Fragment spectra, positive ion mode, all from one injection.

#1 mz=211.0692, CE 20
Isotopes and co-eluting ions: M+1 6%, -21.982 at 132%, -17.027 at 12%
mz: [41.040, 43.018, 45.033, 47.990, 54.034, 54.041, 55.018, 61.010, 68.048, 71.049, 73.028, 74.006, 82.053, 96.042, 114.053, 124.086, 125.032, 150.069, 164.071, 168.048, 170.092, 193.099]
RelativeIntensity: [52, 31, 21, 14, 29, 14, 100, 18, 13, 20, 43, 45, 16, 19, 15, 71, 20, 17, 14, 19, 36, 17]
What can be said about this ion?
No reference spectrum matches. No confident formula. Small ions: 73.028 C3H5O2+, 71.049 C4H7O+, 55.018 C3H3O+, 54.034 C3H4N+, 45.033 C2H5O+, 43.018 C2H3O+. tR 108 s.

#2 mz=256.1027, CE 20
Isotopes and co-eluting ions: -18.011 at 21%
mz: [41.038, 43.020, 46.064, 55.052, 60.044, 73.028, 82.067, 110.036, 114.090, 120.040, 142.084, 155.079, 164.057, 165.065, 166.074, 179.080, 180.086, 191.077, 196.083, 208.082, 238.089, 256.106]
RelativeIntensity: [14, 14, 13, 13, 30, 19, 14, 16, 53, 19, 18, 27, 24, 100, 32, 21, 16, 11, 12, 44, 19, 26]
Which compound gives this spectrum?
[M+H]+ of C9H13N5O4; best candidate, uncertain: 7,8-Dihydroneopterin, N=c1nc(O)c2c([nH]1)NCC(C(O)C(O)CO)=N2. Estimated probability 0.69. tR 108 s.
Possible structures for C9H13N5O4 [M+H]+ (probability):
7,8-Dihydroneopterin, N=c1nc(O)c2c([nH]1)NCC(C(O)C(O)CO)=N2, p=0.69
Nc1nc2c(c(=O)[nH]1)NCC(C(O)C(O)CO)=N2, p=0.15
Nc1nc2c(c(=O)[nH]1)NCN2CC(=O)C(O)CO, p=0.05
something else, p=0.11
Peak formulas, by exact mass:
41.038 C3H5+
46.064 C2H8N+
60.044 C2H6NO+
73.028 C3H5O2+
110.036 C6H6O2+•
114.090 C6H12NO+
155.079 C5H9N5O+•
164.057 C8H8N2O2+•
165.065 C8H9N2O2+
166.074 C8H10N2O2+•
191.077 C5H11N4O4+
196.083 C7H10N5O2+
208.082 C8H10N5O2+
256.106 precursor

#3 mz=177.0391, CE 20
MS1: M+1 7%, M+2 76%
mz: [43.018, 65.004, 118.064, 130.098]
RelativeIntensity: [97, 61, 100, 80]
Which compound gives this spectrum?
The ion is C6H9O6+. A better scan would help confirm this. Much of the strong signal is not assigned to this ion. tR 109 s.

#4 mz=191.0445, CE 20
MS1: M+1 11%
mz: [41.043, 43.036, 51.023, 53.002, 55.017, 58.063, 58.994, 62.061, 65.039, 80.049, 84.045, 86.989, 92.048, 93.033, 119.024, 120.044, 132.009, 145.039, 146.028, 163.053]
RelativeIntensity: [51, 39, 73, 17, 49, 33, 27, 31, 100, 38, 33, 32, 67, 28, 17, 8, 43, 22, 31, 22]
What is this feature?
Tentative composition C9H7N2O3+. tR 109 s.

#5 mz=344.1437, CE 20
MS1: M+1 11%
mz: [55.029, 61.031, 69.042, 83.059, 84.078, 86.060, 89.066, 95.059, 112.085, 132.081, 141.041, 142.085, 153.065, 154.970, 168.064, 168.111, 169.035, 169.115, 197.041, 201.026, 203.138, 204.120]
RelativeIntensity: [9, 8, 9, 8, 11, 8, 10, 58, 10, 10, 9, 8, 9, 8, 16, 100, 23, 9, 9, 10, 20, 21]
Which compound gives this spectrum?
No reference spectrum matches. No confident formula. Neutral losses: C6H8O6 to 168.111. Small ions: 153.065 C7H9N2O2+, 86.060 C4H8NO+, 83.059 C4H7N2+, 55.029 C2H3N2+. tR 109 s.

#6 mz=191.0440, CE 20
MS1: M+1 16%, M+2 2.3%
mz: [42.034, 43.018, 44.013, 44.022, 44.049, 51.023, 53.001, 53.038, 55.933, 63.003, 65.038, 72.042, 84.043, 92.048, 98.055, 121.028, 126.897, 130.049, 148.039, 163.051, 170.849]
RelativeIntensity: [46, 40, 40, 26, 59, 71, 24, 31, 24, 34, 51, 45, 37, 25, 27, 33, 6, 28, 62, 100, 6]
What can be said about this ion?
Tentative composition C9H7N2O3+. A better scan would help confirm this. tR 109 s.

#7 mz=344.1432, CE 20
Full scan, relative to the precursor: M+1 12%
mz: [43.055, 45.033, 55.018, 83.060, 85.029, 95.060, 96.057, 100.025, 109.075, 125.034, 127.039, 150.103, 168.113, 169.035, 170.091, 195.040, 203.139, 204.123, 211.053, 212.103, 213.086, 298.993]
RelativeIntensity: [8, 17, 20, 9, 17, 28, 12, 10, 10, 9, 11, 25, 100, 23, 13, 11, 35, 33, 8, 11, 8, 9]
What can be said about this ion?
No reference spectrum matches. Formula candidates: C14H22N3O7+ (score 0.26, explains 78%). Small ions: 170.091 C7H12N3O2+, 127.039 C6H7O3+, 125.034 C5H5N2O2+, 109.075 C6H9N2+, 95.060 C5H7N2+, 83.060 C4H7N2+, 55.018 C3H3O+, 45.033 C2H5O+. tR 109 s.

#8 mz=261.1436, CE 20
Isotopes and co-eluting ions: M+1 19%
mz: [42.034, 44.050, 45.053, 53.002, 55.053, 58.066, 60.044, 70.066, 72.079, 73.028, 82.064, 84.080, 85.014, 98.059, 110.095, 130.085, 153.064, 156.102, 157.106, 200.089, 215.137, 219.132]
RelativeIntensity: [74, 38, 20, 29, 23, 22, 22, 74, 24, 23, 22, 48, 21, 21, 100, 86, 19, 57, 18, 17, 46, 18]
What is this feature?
The ion is C11H21N2O5+. A better scan would help confirm this. tR 109 s.

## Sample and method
Organism or sample type: Homo sapiens
MS platform: Bruker TIMS tof MS
Sample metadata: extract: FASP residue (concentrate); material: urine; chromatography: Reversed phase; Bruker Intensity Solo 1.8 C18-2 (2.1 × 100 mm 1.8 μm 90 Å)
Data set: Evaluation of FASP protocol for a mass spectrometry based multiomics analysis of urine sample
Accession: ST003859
